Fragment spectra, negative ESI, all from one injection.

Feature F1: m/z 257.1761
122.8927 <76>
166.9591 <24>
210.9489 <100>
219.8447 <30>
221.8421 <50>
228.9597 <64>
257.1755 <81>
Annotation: Ion formula probably C14H25O4-. Some main peaks are unassigned, so the spectrum may be mixed. The spectrum may be mixed. Retention time: 22.7 min. Collision energy 25.

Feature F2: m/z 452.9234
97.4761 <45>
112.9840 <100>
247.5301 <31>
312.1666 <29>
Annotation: Reads as inorganic or metal-containing ion. A better scan would help confirm this. Retention time: 22.7 min. Collision energy 25.

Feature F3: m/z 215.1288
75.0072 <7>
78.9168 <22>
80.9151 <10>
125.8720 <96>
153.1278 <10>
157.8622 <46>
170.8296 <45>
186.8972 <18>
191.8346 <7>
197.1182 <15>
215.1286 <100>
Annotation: Ion formula probably C11H19O4-. A better scan would help confirm this. Some main peaks are unassigned, so the spectrum may be mixed. The spectrum may be mixed. Retention time: 22.8 min. Collision energy 25.

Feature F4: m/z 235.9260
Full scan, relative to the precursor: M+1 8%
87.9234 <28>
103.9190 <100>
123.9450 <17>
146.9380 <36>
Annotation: Reads as inorganic or metal-containing ion. Retention time: 22.8 min. Collision energy 25.

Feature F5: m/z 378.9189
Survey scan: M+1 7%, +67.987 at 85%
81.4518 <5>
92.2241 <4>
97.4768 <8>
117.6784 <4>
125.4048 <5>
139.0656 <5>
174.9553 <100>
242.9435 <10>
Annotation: Reads as inorganic or metal-containing ion. A better scan would help confirm this. Retention time: 22.8 min. Collision energy 25.

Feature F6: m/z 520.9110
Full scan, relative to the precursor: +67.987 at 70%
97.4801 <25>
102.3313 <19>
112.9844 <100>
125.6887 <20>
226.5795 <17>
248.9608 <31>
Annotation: Reads as inorganic or metal-containing ion. A better scan would help confirm this. Retention time: 22.8 min. Collision energy 25.

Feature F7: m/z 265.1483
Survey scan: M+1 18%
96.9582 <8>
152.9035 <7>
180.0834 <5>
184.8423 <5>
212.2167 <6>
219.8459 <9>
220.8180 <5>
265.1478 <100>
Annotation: Reads as inorganic or metal-containing ion. Retention time: 22.8 min. Collision energy 25.

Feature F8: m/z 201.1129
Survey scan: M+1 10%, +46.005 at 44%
75.0062 <7>
123.9463 <7>
139.1121 <35> (C9H15O- (CH2O3 lost))
141.8671 <20>
171.8172 <7>
183.1027 <16> (C10H15O3- (H2O lost))
201.1131 <100> (C10H17O4- precursor)
Annotation: Ion C10H17O4-, likely [M-H]- of C10H18O4; structure open. A better scan would help confirm this. Retention time: 22.8 min. Collision energy 25.
Candidates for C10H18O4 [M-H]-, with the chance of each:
  Sebacic acid, O=C(O)CCCCCCCCC(=O)O (31%)
  other (69%)

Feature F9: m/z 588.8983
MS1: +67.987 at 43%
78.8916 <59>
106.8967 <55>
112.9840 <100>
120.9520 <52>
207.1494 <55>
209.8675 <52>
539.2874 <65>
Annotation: Reads as inorganic or metal-containing ion. Retention time: 22.9 min. Collision energy 25.

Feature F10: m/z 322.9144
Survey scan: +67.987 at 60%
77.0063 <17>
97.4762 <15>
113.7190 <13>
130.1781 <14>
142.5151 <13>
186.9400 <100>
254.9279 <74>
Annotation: Reads as salt cluster ion (C2H6O7F3Na2K2-). A better scan would help confirm this. Retention time: 22.9 min. Collision energy 25.

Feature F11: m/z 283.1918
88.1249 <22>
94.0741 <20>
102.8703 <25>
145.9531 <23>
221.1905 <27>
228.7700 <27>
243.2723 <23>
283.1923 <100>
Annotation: Ion formula probably C16H27O4-. The spectrum may be mixed. Retention time: 22.9 min. Collision energy 25.

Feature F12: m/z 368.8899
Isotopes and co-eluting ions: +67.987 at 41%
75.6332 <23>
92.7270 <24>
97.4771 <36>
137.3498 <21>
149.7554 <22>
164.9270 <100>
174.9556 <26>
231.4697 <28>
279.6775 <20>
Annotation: Reads as inorganic or metal-containing ion. A better scan would help confirm this. Retention time: 22.9 min. Collision energy 25.

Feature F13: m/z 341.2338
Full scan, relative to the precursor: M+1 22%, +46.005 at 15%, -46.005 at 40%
151.1656 <20>
175.0222 <16>
297.2433 <100> (C18H33O3- (CO2 lost))
308.0630 <18>
Annotation: Ion formula probably C19H33O5-. Retention time: 22.9 min. Collision energy 25.

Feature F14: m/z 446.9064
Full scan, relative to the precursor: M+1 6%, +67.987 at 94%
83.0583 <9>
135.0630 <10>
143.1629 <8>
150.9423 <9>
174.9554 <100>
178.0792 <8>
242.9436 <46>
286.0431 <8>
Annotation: Reads as inorganic or metal-containing ion. A better scan would help confirm this. Retention time: 22.9 min. Collision energy 25.

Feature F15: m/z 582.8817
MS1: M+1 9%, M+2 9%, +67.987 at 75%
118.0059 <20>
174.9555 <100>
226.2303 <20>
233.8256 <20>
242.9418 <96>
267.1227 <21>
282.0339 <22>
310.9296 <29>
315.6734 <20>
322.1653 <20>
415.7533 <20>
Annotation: Reads as inorganic or metal-containing ion. A better scan would help confirm this. Retention time: 23.0 min. Collision energy 25.

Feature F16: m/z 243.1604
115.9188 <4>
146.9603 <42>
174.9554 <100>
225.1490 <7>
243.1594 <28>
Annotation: Ion formula probably C13H23O4-. Some main peaks are unassigned, so the spectrum may be mixed. The spectrum may be mixed. Retention time: 23.0 min. Collision energy 25.

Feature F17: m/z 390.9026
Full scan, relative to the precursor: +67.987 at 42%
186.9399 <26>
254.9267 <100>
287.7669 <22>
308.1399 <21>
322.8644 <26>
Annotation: Reads as inorganic or metal-containing ion. Retention time: 23.0 min. Collision energy 25.

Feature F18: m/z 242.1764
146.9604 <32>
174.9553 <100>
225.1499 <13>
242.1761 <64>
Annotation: Ion formula probably C13H24NO3-. This spectrum alone may not be enough to confirm it. Some main peaks are unassigned, so the spectrum may be mixed. Retention time: 23.0 min. Collision energy 25.

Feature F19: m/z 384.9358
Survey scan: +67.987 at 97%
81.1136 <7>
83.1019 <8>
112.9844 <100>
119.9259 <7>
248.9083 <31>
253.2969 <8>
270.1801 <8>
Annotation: Reads as inorganic or metal-containing ion. Retention time: 23.0 min. Collision energy 25.

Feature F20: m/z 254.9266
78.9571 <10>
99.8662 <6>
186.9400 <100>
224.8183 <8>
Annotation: Reads as inorganic or metal-containing ion. The spectrum may be mixed. Retention time: 23.0 min. Collision energy 25.

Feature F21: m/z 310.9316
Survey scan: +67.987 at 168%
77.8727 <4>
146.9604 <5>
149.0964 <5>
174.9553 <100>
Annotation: Reads as inorganic or metal-containing ion. Retention time: 23.1 min. Collision energy 25.

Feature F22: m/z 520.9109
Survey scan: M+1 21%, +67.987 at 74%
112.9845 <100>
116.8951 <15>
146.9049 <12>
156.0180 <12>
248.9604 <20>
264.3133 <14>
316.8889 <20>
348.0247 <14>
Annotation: Reads as inorganic or metal-containing ion. Retention time: 23.1 min. Collision energy 25.

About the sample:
Sample origin: Homo sapiens
Instrument: Thermo Q Exactive Orbitrap
Study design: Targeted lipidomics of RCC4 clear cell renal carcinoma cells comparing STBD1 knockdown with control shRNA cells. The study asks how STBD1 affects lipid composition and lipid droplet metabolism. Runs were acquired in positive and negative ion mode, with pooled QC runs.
Genotype: STBD1 knockdown (shSTBD1)
Method: negative ion mode
Material: renal cancer cells
Medium: DMEM with 10% fetal bovine serum
Extract: methanol-chloroform lipid extraction
Strain: RCC4
Study: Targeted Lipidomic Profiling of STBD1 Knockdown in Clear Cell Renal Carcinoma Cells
